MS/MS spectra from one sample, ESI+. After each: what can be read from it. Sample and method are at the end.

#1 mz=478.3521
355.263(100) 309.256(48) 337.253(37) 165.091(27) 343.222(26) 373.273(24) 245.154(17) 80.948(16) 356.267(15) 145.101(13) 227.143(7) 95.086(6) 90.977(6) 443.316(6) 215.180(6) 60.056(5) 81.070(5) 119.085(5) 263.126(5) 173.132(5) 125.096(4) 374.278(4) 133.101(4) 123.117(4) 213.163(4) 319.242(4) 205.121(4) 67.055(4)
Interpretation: The ion is C28H48NO5+. Some main peaks are unassigned, so the spectrum may be mixed. Retention time: 7.0 min.

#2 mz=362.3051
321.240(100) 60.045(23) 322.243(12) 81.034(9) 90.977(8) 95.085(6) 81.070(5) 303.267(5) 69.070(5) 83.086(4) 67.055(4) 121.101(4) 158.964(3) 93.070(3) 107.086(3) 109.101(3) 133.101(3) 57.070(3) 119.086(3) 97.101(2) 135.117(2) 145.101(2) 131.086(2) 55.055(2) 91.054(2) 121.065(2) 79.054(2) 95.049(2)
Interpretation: The ion is C23H40NO2+. Some main peaks are unassigned, so the spectrum may be mixed. Retention time: 7.1 min.

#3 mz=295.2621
295.262(100)(precursor) 90.977(79) 158.964(35) 81.070(34)(C6H9+) 95.085(33)(C7H11+) 69.070(33)(C5H9+) 87.044(26)(C4H7O2+) 67.054(21)(C5H7+) 109.101(19)(C8H13+) 83.086(19)(C6H11+) 55.055(17)(C4H7+) 93.070(16)(C7H9+) 97.101(14)(C7H13+) 121.101(13)(C9H13+) 81.034(10)(C5H5O+) 79.054(10)(C6H7+) 107.085(10)(C8H11+) 135.117(8)(C10H15+) 69.034(8)(C4H5O+) 57.070(7)(C4H9+) 119.085(7)(C9H11+) 133.101(7)(C10H13+) 226.952(6) 83.049(6)(C5H7O+) 97.065(5)(C6H9O+) 123.116(5)(C9H15+) 277.252(5)(C19H33O+ (loss of H2O)) 105.070(5)(C8H9+)
Interpretation: The ion is C19H35O2+. Class: Fatty Acyls. (p = 1.00). Retention time: 7.1 min.

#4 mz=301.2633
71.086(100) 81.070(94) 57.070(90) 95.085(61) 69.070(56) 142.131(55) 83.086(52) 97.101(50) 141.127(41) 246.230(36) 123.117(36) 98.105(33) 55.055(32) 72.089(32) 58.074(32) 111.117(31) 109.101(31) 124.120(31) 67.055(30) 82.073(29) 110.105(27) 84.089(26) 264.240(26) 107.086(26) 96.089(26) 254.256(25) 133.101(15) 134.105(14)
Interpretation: Small ions: 133.101 C10H13+, 123.117 C9H15+, 111.117 C8H15+, 109.101 C8H13+, 107.086 C8H11+, 97.101 C7H13+, 95.085 C7H11+, 83.086 C6H11+, 81.070 C6H9+, 71.086 C5H11+, 69.070 C5H9+, 67.055 C5H7+, 57.070 C4H9+, 55.055 C4H7+. Tentative formulas, best first: C20H33N2+ 0.25. Retention time: 7.1 min.

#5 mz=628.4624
103.039(100)(C4H7O3+) 71.086(39)(C5H11+) 89.060(33)(C4H9O2+) 57.070(30)(C4H9+) 133.086(27)(C6H13O3+) 85.101(23)(C6H13+) 288.921(16) 87.044(15)(C4H7O2+) 59.050(10)(C3H7O+) 147.065(10)(C6H11O4+) 90.976(9) 103.075(9)(C5H11O2+) 131.070(9)(C6H11O3+) 220.934(8) 177.112(8)(C8H17O4+) 493.286(6) 73.065(3) 175.096(3) 447.348(3) 117.091(3) 83.086(2) 163.097(2) 383.230(2) 235.118(2) 429.231(2) 111.117(2) 158.964(2) 233.085(2)
Interpretation: Tentatively CCCCCCCCCCCCCOCCOCCOCCOCCOCCOCCOCCOCCOCC(=O)O or a related isomer (C31H62O11, [M+NH4]+). Class: Carboxylic acids and derivatives. (p = 0.57). Retention time: 7.1 min.
Structure candidates for C31H62O11 [M+NH4]+, most likely first: CCCCCCCCCCCCCOCCOCCOCCOCCOCCOCCOCCOCCOCC(=O)O, p=0.57; none of these, p=0.43

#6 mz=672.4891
103.039(100)(C4H7O3+) 89.060(42)(C4H9O2+) 133.085(31)(C6H13O3+) 57.070(31)(C4H9+) 71.086(31)(C5H11+) 85.101(22)(C6H13+) 87.044(17)(C4H7O2+) 147.066(13)(C6H11O4+) 59.050(10)(C3H7O+) 117.091(10)(C6H13O2+) 103.075(5)(C5H11O2+) 73.065(5)(C4H9O+) 343.222(5) 235.117(5)(C10H19O6+) 447.343(4) 177.112(4)(C8H17O4+) 175.097(4) 131.070(4) 551.812(4) 446.875(3) 163.095(3) 190.028(3) 445.202(3) 95.046(3) 481.543(3) 99.117(3) 192.206(3) 225.765(2)
Interpretation: Tentatively CCCCCCCCCCCCCOCCOCCOCCOCCOCCOCCOCCOCCOCCOCC(=O)O or a related isomer (C33H66O12, [M+NH4]+). Class: Carboxylic acids and derivatives. (p = 0.53). Retention time: 7.1 min.
Structure candidates for C33H66O12 [M+NH4]+, most likely first: CCCCCCCCCCCCCOCCOCCOCCOCCOCCOCCOCCOCCOCCOCC(=O)O, p=0.53; none of these, p=0.47

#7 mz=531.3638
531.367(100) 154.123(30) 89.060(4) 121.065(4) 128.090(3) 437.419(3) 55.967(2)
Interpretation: Best ion formula, uncertain: C30H52NaO6+. A better scan would help confirm this. Retention time: 7.1 min.

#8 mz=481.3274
165.091(100)(C10H13O2+) 81.070(8)(C6H9+) 166.094(8) 90.977(7) 89.060(7) 133.085(6) 95.085(6)(C7H11+) 71.086(6)(C5H11+) 135.117(6)(C10H15+) 191.104(5)(C10H16NaO2+) 283.173(4) 69.070(4)(C5H9+) 205.124(4) 82.945(4) 57.070(4) 119.086(3)
Interpretation: Best ion formula, uncertain: C29H46NaO4+. (p = 0.51). Retention time: 7.1 min.

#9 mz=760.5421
103.039(100)(C4H7O3+) 89.060(63)(C4H9O2+) 133.086(41)(C6H13O3+) 87.044(25)(C4H7O2+) 57.070(14)(C4H9+) 71.086(12)(C5H11+) 177.112(11)(C8H17O4+) 226.951(11) 216.923(10) 158.964(9) 85.101(9)(C6H13+) 90.977(8) 235.118(7)(C10H19O6+) 147.065(7)(C6H11O4+) 80.948(6) 131.070(4)(C6H11O3+) 117.091(4)(C6H13O2+) 73.065(4)(C4H9O+) 191.091(3) 59.050(3) 175.096(3) 555.582(2) 352.896(2) 331.862(2) 239.880(2) 464.357(2) 103.074(2)
Interpretation: Tentatively CCCCCCCCCCCCCOCCOCCOCCOCCOCCOCCOCCOCCOCCOCCOCCOCC(=O)O or a related isomer (C37H74O14, [M+NH4]+). Class: Carboxylic acids and derivatives. (p = 0.56). Retention time: 7.2 min.
Structure candidates for C37H74O14 [M+NH4]+, most likely first: CCCCCCCCCCCCCOCCOCCOCCOCCOCCOCCOCCOCCOCCOCCOCCOCC(=O)O, p=0.56; none of these, p=0.44

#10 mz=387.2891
191.106(100)(C12H15O2+) 175.112(38)(C12H15O+) 151.076(35)(C9H11O2+) 90.977(29) 205.122(23)(C13H17O2+) 387.287(15)(precursor) 189.127(14)(C13H17O+) 177.090(9)(C11H13O2+) 262.730(8) 281.943(7) 95.085(7)(C7H11+) 69.070(6)(C5H9+) 66.955(6) 73.100(5)(C5H13+)
Interpretation: Best ion formula, uncertain: C25H39O3+. (p = 0.89). Retention time: 7.3 min.
Structure candidates, most likely first: 11'-Carboxy-gamma-chromanol, Cc1c(O)cc2c(c1C)OC(C)(CCCC(C)CCCC(C)CCC(=O)O)CC2 as [M+H-H2O]+, p=0.25; CC(=O)C(C)CCCC(C)=CCCC1(C)CCc2c(C)c(O)c(C)c(C)c2O1 as [M+H]+, p=0.06; none of these, p=0.69

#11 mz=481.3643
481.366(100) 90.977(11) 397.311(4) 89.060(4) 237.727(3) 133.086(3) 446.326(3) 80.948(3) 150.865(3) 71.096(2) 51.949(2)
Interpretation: Small ions: 133.086 C6H13O3+, 89.060 C4H9O2+. Retention time: 7.3 min.

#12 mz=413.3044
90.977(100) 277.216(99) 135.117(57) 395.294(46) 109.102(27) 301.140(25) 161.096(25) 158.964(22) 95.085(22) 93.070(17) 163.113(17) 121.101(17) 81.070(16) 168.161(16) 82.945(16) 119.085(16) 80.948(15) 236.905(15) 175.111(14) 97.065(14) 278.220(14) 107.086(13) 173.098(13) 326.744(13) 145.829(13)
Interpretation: Precursor loses H2O to 395.294. Small ions: 135.117 C10H15+, 121.101 C9H13+, 119.085 C9H11+, 109.102 C8H13+, 107.086 C8H11+, 97.065 C6H9O+, 95.085 C7H11+, 93.070 C7H9+, 81.070 C6H9+. Retention time: 7.3 min.

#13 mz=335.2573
95.085(100)(C7H11+) 81.070(80)(C6H9+) 90.977(59) 109.101(58)(C8H13+) 67.055(49)(C5H7+) 123.117(38)(C9H15+) 133.101(35)(C10H13+) 107.086(34)(C8H11+) 158.964(34) 121.101(31)(C9H13+) 83.049(30)(C5H7O+) 119.086(30)(C9H11+) 93.070(29)(C7H9+) 317.247(29)(C21H33O2+ (loss of H2O)) 135.117(26)(C10H15+) 69.070(25)(C5H9+) 83.086(20)(C6H11+) 149.132(19)(C11H17+) 97.101(18)(C7H13+) 131.086(17)(C10H11+) 91.054(17)(C7H7+) 147.117(16)(C11H15+) 161.133(16)(C12H17+) 226.952(15) 335.257(14)(precursor) 137.133(13)(C10H17+) 159.117(8)(C12H15+) 105.070(8)(C8H9+)
Interpretation: A weak lead: MG 18:3, C21H36O4, [M+H-H2O]+. (p = 0.66). Retention time: 7.3 min.

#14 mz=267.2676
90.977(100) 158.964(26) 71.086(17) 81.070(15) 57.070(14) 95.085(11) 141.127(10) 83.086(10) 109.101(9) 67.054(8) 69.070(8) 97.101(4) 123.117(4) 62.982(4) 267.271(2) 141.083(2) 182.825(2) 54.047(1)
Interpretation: Best ion formula, uncertain: C18H35O+. This spectrum alone may not be enough to confirm it. Some main peaks are unassigned, so the spectrum may be mixed. Retention time: 7.4 min.

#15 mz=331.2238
331.223(100)(precursor) 149.059(71)(C9H9O2+) 57.070(11)(C4H9+) 130.917(6) 262.105(6) 59.939(6) 57.938(5)
Interpretation: Best ion formula, uncertain: C19H32NaO3+. (p = 0.74). Retention time: 7.4 min.

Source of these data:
Source: Homo sapiens
Mass spectrometer: Q Exactive
This injection: treatment: stored dry (no buffer); method: C18 RP UHPLC positive, Q Exactive; material: stool
Dataset: Neurogerm Core buffer-stored samples.
